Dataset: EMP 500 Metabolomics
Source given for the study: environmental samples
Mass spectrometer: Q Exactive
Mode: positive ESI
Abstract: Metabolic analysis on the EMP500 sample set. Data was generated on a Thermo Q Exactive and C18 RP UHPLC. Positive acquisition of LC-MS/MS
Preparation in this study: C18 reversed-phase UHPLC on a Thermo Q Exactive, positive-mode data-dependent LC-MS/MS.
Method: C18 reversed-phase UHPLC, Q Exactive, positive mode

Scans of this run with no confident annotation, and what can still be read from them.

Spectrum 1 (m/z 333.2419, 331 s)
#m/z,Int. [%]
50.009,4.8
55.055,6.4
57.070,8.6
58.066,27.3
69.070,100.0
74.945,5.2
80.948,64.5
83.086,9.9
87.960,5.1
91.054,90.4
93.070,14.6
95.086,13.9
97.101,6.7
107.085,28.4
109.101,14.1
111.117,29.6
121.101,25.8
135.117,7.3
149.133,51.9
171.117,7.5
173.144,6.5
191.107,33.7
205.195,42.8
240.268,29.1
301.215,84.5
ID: The ion is C21H33O3+. A better scan would help confirm this.

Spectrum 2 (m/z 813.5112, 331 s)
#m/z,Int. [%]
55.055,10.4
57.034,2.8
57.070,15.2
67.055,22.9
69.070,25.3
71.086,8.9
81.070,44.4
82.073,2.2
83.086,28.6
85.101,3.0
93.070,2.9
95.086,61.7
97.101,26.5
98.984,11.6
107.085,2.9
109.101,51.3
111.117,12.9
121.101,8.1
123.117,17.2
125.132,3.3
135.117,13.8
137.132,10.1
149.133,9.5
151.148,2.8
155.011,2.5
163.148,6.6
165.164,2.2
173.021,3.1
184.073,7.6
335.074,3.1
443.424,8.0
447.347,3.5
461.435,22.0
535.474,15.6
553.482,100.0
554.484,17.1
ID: Tentative composition C45H74NaO11+.
Possible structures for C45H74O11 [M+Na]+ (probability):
- CCCCCCCCCCCCC=CCCC(OC(C)=O)C(CCC(OC(C)=O)C1CCC(CCCCCC(CC2=CC(C)OC2=O)OC(C)=O)O1)OC(C)=O 7%
- oligomycin A, CCC1C=CC=CCC(C)C(O)C(C)(O)C(=O)C(C)C(O)C(C)C(=O)C(C)C(O)C(C)C=CC(=O)OC2C(C)C(CC1)OC1(CCC(C)C(CC(C)O)O1)C2C 4%
- CCCCCCCCCCCCC=CCCC(OC(C)=O)C1CCC(C(CCC(CCCCCC(CC2=CC(C)OC2=O)OC(C)=O)OC(C)=O)OC(C)=O)O1 3%
- none of these 86%

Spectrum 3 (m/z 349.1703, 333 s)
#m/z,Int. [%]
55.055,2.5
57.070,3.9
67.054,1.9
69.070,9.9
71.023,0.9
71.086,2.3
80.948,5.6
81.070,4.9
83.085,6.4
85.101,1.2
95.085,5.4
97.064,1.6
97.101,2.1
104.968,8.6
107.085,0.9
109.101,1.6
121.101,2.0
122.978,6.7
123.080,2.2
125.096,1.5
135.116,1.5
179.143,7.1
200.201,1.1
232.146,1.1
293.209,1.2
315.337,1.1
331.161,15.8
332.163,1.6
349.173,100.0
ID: Precursor loses H2O to 331.161. Fragments with one fitting formula: 123.080 C8H11O+, 95.085 C7H11+, 83.085 C6H11+, 81.070 C6H9+, 71.086 C5H11+, 69.070 C5H9+, 57.070 C4H9+, 55.055 C4H7+.

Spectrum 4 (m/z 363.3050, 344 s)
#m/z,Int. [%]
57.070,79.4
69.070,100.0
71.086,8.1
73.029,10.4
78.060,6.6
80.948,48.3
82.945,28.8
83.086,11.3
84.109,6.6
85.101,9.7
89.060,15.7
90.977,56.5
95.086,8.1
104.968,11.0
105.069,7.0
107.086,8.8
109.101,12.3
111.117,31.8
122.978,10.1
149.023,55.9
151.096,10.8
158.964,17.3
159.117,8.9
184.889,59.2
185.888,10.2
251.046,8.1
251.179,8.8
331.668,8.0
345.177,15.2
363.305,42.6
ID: The ion is C27H39+. A better scan would help confirm this.

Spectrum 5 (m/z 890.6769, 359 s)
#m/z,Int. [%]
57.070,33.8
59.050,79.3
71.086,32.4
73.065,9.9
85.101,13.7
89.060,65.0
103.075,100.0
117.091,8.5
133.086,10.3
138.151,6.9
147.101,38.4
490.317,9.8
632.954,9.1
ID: Tentative composition C45H96NO15+.
Possible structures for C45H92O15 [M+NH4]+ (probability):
- CCCCCCCCCCCCCCCCCOCCOCCOCCOCCOCCOCCOCCOCCOCCOCCOCCOCCOCCOCCO 13%
- none of these 87%

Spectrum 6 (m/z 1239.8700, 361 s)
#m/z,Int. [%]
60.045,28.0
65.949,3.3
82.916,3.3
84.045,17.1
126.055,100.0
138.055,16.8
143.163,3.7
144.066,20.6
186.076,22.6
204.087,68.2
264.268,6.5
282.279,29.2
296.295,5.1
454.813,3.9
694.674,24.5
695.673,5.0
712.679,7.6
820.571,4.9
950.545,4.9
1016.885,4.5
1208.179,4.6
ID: Tentative composition C78H120NaO10+. Another ion of the same compound would help confirm this. Much of the strong signal is not assigned to this ion.

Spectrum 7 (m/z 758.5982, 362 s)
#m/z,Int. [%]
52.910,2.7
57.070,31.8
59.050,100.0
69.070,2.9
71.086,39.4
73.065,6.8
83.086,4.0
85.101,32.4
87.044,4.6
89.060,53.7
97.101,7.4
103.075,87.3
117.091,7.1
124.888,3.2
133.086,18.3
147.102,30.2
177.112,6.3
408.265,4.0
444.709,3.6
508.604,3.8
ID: Ion C39H84NO12+, likely [M+NH4]+ of C39H80O12; structure open. Class: Organooxygen compounds.
Possible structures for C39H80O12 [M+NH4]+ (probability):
- CCCCCCCCCCCCCCCCOCCOCCOCCOCCOCCOCCOCCOCCOCCOCCOCCOC 44%
- none of these 56%

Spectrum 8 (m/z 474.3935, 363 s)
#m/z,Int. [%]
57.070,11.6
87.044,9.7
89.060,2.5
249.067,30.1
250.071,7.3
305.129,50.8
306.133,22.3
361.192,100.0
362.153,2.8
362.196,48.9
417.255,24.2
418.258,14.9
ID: Fragments with one fitting formula: 87.044 C4H7O2+, 57.070 C4H9+.

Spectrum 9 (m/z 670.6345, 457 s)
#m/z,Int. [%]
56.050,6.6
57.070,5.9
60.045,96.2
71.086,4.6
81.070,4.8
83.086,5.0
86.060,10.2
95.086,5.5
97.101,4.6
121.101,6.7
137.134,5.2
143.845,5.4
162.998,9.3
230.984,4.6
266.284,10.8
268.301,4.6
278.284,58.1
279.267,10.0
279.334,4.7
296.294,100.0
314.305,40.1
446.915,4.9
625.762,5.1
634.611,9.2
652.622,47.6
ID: Ion C41H84NO5+, likely [M+H]+ of C41H83NO5; structure open.

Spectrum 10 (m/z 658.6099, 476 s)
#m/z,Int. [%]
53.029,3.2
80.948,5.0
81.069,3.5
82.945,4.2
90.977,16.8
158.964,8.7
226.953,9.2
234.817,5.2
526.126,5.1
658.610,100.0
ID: Reads as inorganic or metal-containing ion.
